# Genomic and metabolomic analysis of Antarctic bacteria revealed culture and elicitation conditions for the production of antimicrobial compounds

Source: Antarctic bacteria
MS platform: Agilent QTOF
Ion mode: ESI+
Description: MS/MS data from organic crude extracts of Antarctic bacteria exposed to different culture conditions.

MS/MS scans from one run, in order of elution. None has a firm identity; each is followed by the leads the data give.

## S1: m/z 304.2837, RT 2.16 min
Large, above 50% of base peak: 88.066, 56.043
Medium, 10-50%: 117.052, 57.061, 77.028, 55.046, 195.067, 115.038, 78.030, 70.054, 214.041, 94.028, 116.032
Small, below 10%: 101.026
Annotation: Tentative composition C17H38NO3+. Another ion of the same compound would help confirm this. Much of the strong signal is not assigned to this ion.

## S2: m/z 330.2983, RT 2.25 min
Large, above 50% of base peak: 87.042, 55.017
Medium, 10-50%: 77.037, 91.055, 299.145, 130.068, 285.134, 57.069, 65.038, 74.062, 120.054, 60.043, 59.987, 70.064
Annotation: Tentative composition C19H40NO3+. A better scan would help confirm this. Much of the strong signal is not assigned to this ion.

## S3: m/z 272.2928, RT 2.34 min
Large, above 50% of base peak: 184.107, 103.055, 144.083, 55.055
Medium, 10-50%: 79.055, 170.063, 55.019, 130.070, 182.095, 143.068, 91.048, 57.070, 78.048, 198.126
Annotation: Tentative composition C17H38NO+. A better scan would help confirm this. Much of the strong signal is not assigned to this ion.

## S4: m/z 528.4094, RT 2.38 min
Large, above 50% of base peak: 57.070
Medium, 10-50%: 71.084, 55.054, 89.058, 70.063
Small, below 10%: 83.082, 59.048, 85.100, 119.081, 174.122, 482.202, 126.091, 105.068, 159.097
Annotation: Tentatively CCCCCCCCCCOCCOCCOCCOCCOCCOCCOCCOCCO or a related isomer (C26H54O9, [M+NH4]+).
Possible structures for C26H54O9 [M+NH4]+ (probability): CCCCCCCCCCOCCOCCOCCOCCOCCOCCOCCOCCO 0.58; not listed 0.42
Peak assignments: 55.054 C4H7+; 57.070 C4H9+; 59.048 C3H7O+; 71.084 C5H11+; 85.100 C6H13+; 89.058 C4H9O2+; 105.068 C8H9+

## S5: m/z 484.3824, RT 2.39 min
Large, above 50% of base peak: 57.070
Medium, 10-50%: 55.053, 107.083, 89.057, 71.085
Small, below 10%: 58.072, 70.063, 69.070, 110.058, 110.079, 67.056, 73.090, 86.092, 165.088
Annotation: Tentatively CCCCCCCCCCOCCOCCOCCOCCOCCOCCOCCO or a related isomer (C24H50O8, [M+NH4]+). A better scan would help confirm this.
Possible structures for C24H50O8 [M+NH4]+ (probability): CCCCCCCCCCOCCOCCOCCOCCOCCOCCOCCO 0.54; CC(C)CCCCCCCOCCOCCOCCOCCOCCOCCOCCO 0.03; not listed 0.43
Peak assignments: 55.053 C4H7+; 57.070 C4H9+; 69.070 C5H9+; 71.085 C5H11+

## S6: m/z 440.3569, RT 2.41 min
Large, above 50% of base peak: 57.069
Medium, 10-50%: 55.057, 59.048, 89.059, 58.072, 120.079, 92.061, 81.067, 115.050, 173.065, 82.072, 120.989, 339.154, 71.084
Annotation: Tentatively CCCCCCCCCCOCCOCCOCCOCCOCCOCCO or a related isomer (C22H46O7, [M+NH4]+). A better scan would help confirm this.
Possible structures for C22H46O7 [M+NH4]+ (probability): CCCCCCCCCCOCCOCCOCCOCCOCCOCCO 0.65; not listed 0.35
Peak assignments: 57.069 C4H9+; 59.048 C3H7O+; 71.084 C5H11+; 89.059 C4H9O2+

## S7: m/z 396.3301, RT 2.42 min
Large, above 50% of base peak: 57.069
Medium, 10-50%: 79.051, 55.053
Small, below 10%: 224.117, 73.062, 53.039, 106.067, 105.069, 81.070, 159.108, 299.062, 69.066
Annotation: C20H46NO6+; most likely C20H42O6 as [M+NH4]+. No structure assigned. Likely class: Organooxygen compounds. A better scan would help confirm this.
Possible structures for C20H42O6 [M+NH4]+ (probability): 2-[2-[2-[2-(2-decoxyethoxy)ethoxy]ethoxy]ethoxy]ethanol, CCCCCCCCCCOCCOCCOCCOCCOCCO 0.27; CCCCCCC(C)CCOCCOCCOCCOCCOCCO 0.04; not listed 0.69
Peak assignments: 53.039 C4H5+; 55.053 C4H7+; 57.069 C4H9+; 81.070 C6H9+; 105.069 C8H9+

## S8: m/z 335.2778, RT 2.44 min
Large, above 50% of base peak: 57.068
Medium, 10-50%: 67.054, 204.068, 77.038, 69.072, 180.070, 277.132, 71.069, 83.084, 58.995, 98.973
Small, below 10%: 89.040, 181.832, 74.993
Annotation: C18H39O5+; most likely C18H38O5 as [M+H]+. No structure assigned. A better scan would help confirm this.
Possible structures for C18H38O5 [M+H]+ (probability): 2-[2-[2-(2-decoxyethoxy)ethoxy]ethoxy]ethanol, CCCCCCCCCCOCCOCCOCCOCCO 0.42; 2-[2-[2-[2-(3-methylnonoxy)ethoxy]ethoxy]ethoxy]ethanol, CCCCCCC(C)CCOCCOCCOCCOCCO 0.05; not listed 0.53
Peak assignments: 57.068 C4H9+; 67.054 C5H7+; 77.038 C6H5+; 83.084 C6H11+

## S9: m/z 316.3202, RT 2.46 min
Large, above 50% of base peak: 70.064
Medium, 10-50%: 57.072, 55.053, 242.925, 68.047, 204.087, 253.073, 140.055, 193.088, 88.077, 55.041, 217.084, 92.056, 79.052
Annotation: Tentative composition C19H42NO2+. Much of the strong signal is not assigned to this ion.

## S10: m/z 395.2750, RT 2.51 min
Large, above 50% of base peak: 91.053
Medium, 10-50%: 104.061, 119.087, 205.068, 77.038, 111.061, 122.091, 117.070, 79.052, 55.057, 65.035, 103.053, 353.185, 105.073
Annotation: Tentative composition C23H39O5+. A better scan would help confirm this.
Possible structures for C23H38O5 [M+H]+ (probability): Gemeprost, CCCCC(C)(C)C(O)C=CC1C(O)CC(=O)C1CCCCC=CC(=O)OC 0.26; not listed 0.74
Peak assignments: 77.038 C6H5+; 91.053 C7H7+; 103.053 C8H7+; 117.070 C9H9+; 119.087 C9H11+

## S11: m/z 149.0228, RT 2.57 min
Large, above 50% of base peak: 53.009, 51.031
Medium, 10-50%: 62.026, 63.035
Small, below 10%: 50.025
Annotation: Tentative composition C8H5O3+. A better scan would help confirm this. Much of the strong signal is not assigned to this ion.

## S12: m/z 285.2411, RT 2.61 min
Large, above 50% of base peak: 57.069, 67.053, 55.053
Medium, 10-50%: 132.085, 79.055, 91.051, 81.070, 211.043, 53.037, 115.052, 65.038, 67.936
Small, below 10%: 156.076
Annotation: Tentative composition C17H33O3+.
Peak assignments: 53.037 C4H5+; 55.053 C4H7+; 57.069 C4H9+; 65.038 C5H5+; 67.053 C5H7+; 79.055 C6H7+; 81.070 C6H9+

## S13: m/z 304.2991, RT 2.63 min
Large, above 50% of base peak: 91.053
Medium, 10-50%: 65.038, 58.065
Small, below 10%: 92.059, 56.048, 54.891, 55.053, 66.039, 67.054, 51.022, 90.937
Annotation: [M]+ of C21H38N; probably Benzododecinium, CCCCCCCCCCCC[N+](C)(C)Cc1ccccc1 or a near isomer. Likely class: Benzene and substituted derivatives.
Possible structures for C21H38N [M]+ (probability): Benzododecinium, CCCCCCCCCCCC[N+](C)(C)Cc1ccccc1 0.89; not listed 0.11
Peak assignments: 58.065 C3H8N+; 65.038 C5H5+; 91.053 C7H7+

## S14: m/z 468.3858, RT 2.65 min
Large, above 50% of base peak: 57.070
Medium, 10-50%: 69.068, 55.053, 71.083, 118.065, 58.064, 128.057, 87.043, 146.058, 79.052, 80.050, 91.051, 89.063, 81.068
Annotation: [M+NH4]+ of C24H50O7; probably Hexaethylene glycol monododecyl ether, CCCCCCCCCCCCOCCOCCOCCOCCOCCOCCO or a near isomer.
Possible structures for C24H50O7 [M+NH4]+ (probability): Hexaethylene glycol monododecyl ether, CCCCCCCCCCCCOCCOCCOCCOCCOCCOCCO 0.70; not listed 0.30
Peak assignments: 55.053 C4H7+; 57.070 C4H9+; 87.043 C4H7O2+

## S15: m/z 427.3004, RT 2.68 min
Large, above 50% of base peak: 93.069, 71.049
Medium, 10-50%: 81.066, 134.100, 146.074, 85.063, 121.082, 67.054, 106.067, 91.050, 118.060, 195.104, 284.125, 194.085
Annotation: No formula scored well. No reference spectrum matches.
